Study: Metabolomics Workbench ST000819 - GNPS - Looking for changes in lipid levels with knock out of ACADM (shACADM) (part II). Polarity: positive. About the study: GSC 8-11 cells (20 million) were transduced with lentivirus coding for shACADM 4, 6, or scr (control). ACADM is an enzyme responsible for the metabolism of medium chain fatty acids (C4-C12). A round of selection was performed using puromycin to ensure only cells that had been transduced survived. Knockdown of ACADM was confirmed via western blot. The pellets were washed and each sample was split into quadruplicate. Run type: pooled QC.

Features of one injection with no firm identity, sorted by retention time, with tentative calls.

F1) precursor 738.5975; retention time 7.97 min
738.6038 1000 "C47H80NO5+ precursor"
369.3510 847 "C27H45+"
577.5180 126 "C37H69O4+"
703.5654 73 "C47H75O4+ (loss of H2O + NH3)"
465.3534 55
335.2217 46 "C20H31O4+"
549.4875 31
493.3867 27
317.2109 27
Interpretation: Tentatively CCCCCC(O)C=CC1C(O)CC(=O)C1CC=CCCCC(=O)OC1CCC2(C)C(=CCC3C2CCC2(C)C(C(C)CCCC(C)C)CCC32)C1 or a related isomer (C47H76O5, [M+NH4]+). Class: Steroids and steroid derivatives.
Ranked candidates for C47H76O5 [M+NH4]+: CCCCCC(O)C=CC1C(O)CC(=O)C1CC=CCCCC(=O)OC1CCC2(C)C(=CCC3C2CCC2(C)C(C(C)CCCC(C)C)CCC32)C1: 0.30; none of these: 0.70

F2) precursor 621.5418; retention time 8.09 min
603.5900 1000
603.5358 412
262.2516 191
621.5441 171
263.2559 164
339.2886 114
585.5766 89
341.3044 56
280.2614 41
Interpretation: Ion formula probably C39H73O5+. Some main peaks are unassigned, so the spectrum may be mixed.

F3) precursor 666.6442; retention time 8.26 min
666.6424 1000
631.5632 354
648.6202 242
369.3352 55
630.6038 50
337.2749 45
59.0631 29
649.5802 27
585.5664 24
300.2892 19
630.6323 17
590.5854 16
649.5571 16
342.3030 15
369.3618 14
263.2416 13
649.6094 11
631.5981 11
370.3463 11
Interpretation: Reads as inorganic or metal-containing ion. This scan alone may not settle the call.

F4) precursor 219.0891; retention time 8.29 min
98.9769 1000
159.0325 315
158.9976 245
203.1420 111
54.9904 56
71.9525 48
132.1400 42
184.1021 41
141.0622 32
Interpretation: Reads as metal adduct ion.

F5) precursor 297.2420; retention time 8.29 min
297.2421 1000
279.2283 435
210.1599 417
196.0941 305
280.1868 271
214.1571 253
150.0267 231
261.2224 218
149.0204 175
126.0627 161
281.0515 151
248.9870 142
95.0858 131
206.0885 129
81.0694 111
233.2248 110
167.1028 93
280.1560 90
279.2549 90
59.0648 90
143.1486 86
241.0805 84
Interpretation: Ion formula C18H33O3+; adduct and structure open.

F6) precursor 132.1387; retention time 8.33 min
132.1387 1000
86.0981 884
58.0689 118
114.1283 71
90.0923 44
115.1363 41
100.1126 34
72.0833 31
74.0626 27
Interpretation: Ion formula probably C7H18NO+. This scan alone may not settle the call. Some main peaks are unassigned, so the spectrum may be mixed.

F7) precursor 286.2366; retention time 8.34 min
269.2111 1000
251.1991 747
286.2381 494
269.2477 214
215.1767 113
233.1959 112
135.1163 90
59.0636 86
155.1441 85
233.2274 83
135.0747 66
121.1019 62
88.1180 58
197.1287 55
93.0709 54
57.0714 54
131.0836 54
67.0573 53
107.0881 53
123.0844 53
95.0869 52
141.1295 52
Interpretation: Ion formula C16H32NO3+; adduct and structure open. This scan alone may not settle the call.

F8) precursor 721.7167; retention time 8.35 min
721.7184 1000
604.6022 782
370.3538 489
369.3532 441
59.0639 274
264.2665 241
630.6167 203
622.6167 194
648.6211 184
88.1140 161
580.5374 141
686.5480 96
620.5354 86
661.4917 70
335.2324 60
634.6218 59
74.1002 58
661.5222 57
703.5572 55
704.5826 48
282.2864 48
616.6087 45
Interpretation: Candidate ion formulas, none certain: C46H93N2O3+ (score 0.21, explains 43%).

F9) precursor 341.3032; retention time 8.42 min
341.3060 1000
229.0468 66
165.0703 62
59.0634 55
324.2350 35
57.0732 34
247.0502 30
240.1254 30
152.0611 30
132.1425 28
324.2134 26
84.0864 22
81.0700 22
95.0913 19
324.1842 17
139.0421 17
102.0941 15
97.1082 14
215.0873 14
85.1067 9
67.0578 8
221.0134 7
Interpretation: Ion formula probably C21H41O3+. May be an in-source fragment.

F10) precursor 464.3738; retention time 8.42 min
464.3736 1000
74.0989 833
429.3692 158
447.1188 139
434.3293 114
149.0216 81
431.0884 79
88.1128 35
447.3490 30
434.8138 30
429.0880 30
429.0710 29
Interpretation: Ion formula probably C28H50NO4+. This scan alone may not settle the call.

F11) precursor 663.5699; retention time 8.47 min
663.5677 1000 "C45H75O3+ precursor"
369.3506 944 "C27H45+"
295.2268 174 "C18H31O3+"
551.3248 75
607.3875 70
277.2157 64 "C18H29O2+"
495.2644 59
477.4485 49 "C35H57+"
549.4564 33
161.1320 33
243.2123 32
259.2399 31
233.2267 29
Interpretation: Ion C45H75O3+, likely [M+H]+ of C45H74O3; structure open. Class: Steroids and steroid derivatives.
Ranked candidates for C45H74O3 [M+H]+: CCCCCc1oc(CCCCCCC(=O)OC2CCC3(C)C(=CCC4C3CCC3(C)C(C(C)CCCC(C)C)CCC43)C2)c(C)c1C: 0.14; none of these: 0.86

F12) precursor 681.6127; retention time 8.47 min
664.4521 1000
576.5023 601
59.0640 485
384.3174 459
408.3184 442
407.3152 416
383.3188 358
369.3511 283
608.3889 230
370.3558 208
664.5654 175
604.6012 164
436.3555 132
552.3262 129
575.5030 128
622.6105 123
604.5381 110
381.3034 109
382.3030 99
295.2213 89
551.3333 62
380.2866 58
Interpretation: Ion formula C41H81N2O5+; adduct and structure open. This ion alone may not settle the call.

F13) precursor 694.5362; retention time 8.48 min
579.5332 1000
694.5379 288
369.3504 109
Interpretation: Ion formula C37H77NO8P+; adduct and structure open.

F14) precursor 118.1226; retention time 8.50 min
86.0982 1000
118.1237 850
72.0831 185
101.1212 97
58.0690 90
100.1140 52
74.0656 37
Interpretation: Ion formula probably C6H16NO+. The call may need more than this one scan. Some main peaks are unassigned, so the spectrum may be mixed.

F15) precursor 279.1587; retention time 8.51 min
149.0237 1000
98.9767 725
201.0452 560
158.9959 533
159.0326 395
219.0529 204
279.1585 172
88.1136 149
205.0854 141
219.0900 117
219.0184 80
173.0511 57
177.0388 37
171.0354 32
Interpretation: Reads as calcium adduct ion (CaC10H27N2O4+).

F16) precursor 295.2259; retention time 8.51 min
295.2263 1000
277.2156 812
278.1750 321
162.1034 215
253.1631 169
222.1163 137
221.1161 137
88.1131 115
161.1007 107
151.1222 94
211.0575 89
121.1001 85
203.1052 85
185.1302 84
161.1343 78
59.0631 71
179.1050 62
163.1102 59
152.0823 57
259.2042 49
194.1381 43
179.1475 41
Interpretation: Ion formula C18H31O3+; adduct and structure open.

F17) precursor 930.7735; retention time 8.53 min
930.7706 1000 "C57H104NO8+ precursor"
895.7359 267 "C57H99O7+ (loss of H2O + NH3)"
613.4804 140 "C39H65O5+"
771.6114 119 "C48H83O7+"
601.5191 108 "C39H69O4+"
615.4960 89 "C39H67O5+"
877.7310 75 "C57H97O6+ (loss of 2 H2O + NH3)"
577.5184 26 "C37H69O4+"
489.3558 23 "C30H49O5+"
795.6454 20
781.6357 18
491.3734 18 "C30H51O5+"
603.5362 15 "C39H71O4+"
184.0717 14
639.4954 14
277.2147 13
595.4714 11
531.4104 10
493.3925 9
611.4651 8
867.7499 8
575.5023 8
Interpretation: Ion C57H104NO8+, likely [M+NH4]+ of C57H100O8; structure open. Class: Glycerolipids.

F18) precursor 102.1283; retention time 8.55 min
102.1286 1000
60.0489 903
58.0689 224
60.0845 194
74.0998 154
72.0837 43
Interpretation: Ion formula probably C6H16N+. Some main peaks are unassigned, so the spectrum may be mixed.

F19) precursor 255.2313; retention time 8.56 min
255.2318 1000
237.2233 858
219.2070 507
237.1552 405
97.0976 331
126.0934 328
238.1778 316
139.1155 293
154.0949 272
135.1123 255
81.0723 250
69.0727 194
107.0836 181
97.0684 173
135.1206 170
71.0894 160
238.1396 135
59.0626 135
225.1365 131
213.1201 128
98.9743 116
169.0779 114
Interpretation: Ion formula C16H31O2+; adduct and structure open.

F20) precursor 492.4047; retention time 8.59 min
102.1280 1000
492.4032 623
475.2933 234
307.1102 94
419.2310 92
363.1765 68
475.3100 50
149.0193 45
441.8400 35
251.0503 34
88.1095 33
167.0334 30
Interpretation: Candidate ion formulas, none certain: C30H54NO4+ (score 0.15, explains 34%). Fragments with one fitting formula: 102.1280 C6H16N+.

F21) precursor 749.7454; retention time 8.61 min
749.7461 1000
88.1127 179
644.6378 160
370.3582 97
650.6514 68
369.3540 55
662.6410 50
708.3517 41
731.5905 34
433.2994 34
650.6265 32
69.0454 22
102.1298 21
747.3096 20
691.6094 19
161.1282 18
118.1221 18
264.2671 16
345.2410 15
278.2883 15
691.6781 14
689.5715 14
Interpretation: Candidate ion formulas, none certain: C48H97N2O3+ (score 0.15, explains 45%). Fragments with one fitting formula: 118.1221 C6H16NO+, 88.1127 C5H14N+, 69.0454 C3H5N2+.

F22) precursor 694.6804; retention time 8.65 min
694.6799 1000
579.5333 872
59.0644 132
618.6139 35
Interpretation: Reads as inorganic or metal-containing ion.
